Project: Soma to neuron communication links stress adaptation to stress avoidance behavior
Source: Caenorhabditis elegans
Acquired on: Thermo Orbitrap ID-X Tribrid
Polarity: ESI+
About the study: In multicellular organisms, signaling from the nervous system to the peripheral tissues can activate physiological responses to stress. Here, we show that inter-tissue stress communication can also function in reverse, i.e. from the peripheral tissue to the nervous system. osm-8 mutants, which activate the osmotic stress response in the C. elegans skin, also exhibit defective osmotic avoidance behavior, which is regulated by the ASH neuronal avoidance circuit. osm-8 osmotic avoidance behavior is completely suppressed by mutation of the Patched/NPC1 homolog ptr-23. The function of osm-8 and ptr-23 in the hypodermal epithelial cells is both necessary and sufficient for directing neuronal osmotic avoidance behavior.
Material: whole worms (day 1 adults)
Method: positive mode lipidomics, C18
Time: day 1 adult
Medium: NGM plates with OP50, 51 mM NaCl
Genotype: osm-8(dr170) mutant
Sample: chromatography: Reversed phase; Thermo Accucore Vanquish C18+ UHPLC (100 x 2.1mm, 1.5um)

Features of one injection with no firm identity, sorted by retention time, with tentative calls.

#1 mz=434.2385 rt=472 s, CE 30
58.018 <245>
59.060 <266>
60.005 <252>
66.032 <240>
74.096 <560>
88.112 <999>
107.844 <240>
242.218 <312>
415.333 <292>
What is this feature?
Fragments with one fitting formula: 88.112 C5H14N+, 74.096 C4H12N+, 59.060 C2H7N2+. The spectrum may be mixed.

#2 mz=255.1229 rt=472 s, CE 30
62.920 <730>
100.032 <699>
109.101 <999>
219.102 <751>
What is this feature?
Losses from the precursor: 2 H2O to 219.102. Ion formula probably C13H19O5+. This scan alone may not settle the call. The spectrum may be mixed.

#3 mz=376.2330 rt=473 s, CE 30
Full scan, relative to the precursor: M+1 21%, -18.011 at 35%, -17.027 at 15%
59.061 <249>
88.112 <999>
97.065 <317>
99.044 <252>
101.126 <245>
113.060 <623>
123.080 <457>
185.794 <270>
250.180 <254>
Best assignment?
Ion formula probably C18H34NO7+.

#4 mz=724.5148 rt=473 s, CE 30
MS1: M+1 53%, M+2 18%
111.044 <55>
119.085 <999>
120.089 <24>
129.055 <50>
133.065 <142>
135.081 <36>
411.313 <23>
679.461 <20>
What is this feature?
Fragments with one fitting formula: 119.085 C9H11+, 111.044 C6H7O2+.

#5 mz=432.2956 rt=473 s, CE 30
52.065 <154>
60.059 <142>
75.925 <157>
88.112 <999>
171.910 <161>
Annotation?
Ion formula probably C22H42NO7+. This scan alone may not settle the call. The spectrum may be mixed.

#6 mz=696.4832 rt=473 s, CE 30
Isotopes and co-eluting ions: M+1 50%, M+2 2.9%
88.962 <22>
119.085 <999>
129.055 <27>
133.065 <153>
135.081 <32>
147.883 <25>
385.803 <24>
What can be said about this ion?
Fragments with one fitting formula: 119.085 C9H11+. Ranked ion formulas (unconfirmed): C42H66NO7+ (79% of fragment height). Top candidate: [M+H]+ of C42H65NO7.

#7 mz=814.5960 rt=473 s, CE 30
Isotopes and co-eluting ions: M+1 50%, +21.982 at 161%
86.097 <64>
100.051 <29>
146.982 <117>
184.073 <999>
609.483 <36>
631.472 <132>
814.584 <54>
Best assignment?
Ion formula probably C45H85NO9P+.

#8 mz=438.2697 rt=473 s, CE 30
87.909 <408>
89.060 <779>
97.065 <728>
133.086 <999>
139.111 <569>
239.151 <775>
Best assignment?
Ion formula probably C20H40NO9+. The call may need more than this one scan. The spectrum may be mixed.

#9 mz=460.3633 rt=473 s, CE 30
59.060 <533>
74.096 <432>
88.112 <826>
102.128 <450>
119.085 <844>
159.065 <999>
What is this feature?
Ion formula probably C25H50NO6+. The spectrum may be mixed.

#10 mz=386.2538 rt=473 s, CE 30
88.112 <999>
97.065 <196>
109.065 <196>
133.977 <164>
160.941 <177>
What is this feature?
Ion formula probably C20H36NO6+. The spectrum may be mixed.

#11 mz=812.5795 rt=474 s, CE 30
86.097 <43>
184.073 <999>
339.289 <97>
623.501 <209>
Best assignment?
Ion formula probably C45H83NO9P+. The spectrum may be mixed.

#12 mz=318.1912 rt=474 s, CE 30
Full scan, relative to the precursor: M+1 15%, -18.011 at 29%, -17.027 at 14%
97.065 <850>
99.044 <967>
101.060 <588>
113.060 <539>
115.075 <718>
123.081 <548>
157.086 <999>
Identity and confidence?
Ion formula probably C15H28NO6+.

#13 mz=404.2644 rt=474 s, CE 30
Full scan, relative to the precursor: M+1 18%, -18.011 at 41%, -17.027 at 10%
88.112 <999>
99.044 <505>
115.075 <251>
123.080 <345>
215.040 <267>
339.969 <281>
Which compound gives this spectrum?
Ion formula probably C20H38NO7+. This scan alone may not settle the call.

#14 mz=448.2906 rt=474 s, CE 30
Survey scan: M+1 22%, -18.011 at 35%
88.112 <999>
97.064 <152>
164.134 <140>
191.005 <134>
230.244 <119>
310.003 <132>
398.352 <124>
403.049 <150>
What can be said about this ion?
Fragments with one fitting formula: 97.064 C6H9O+, 88.112 C5H14N+. Ranked ion formulas (unconfirmed): C22H42NO8+ (39% of fragment height).

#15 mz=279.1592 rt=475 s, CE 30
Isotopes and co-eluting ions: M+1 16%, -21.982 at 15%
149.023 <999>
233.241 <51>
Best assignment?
The ion is C16H23O4+. Likely class: Benzene and substituted derivatives. This scan alone may not settle the call.
Possible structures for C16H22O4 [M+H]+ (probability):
Dibutyl phthalate, CCCCOC(=O)c1ccccc1C(=O)OCCCC, p=23%
Diisobutyl phthalate, CC(C)COC(=O)c1ccccc1C(=O)OCC(C)C, p=4%
Octyl hydrogen phthalate, CCCCCCCCOC(=O)c1ccccc1C(=O)O, p=4%
none of these, p=69%

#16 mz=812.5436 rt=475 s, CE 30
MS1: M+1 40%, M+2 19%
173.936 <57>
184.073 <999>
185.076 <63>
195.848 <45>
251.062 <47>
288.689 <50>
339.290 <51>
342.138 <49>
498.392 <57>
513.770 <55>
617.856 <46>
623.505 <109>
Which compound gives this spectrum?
Tentatively the lipid PS 38:4 (C44H78NO10P, [M+H]+).

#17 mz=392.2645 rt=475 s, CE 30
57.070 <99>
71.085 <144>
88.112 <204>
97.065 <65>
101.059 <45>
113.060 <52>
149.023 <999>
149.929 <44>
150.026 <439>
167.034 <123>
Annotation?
Fragments with one fitting formula: 113.060 C6H9O2+, 97.065 C6H9O+, 88.112 C5H14N+, 71.085 C5H11+, 57.070 C4H9+. The spectrum may be mixed.

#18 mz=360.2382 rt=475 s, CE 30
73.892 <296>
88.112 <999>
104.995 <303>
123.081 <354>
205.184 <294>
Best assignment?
Ion formula probably C18H34NO6+. This scan alone may not settle the call. The spectrum may be mixed.

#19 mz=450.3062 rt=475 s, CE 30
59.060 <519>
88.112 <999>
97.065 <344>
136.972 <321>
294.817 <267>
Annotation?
Ion formula probably C22H44NO8+. This ion alone may not settle the call. The spectrum may be mixed.

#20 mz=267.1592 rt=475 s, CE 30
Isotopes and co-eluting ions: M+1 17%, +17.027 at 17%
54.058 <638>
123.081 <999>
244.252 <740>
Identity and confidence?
Ion formula probably C15H23O4+.

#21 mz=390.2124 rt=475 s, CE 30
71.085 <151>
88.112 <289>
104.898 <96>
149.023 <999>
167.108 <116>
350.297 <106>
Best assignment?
Fragments with one fitting formula: 88.112 C5H14N+, 71.085 C5H11+. The spectrum may be mixed.

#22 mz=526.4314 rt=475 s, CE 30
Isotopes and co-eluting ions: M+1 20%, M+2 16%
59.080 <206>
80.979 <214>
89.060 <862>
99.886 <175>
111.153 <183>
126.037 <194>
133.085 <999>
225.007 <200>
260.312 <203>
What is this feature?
Ion formula probably C27H60NO8+.

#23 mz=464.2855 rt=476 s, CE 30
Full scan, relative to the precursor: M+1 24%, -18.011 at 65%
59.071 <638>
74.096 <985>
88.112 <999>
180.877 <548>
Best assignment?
Ion formula probably C22H42NO9+. This ion alone may not settle the call.

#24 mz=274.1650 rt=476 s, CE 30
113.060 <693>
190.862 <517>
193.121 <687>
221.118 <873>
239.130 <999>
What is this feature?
The ion is C13H24NO5+. This scan alone may not settle the call. The spectrum may be mixed.

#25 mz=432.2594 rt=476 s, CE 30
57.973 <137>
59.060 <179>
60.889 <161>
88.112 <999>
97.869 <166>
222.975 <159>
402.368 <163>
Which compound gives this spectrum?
Fragments with one fitting formula: 88.112 C5H14N+, 59.060 C2H7N2+. The spectrum may be mixed.
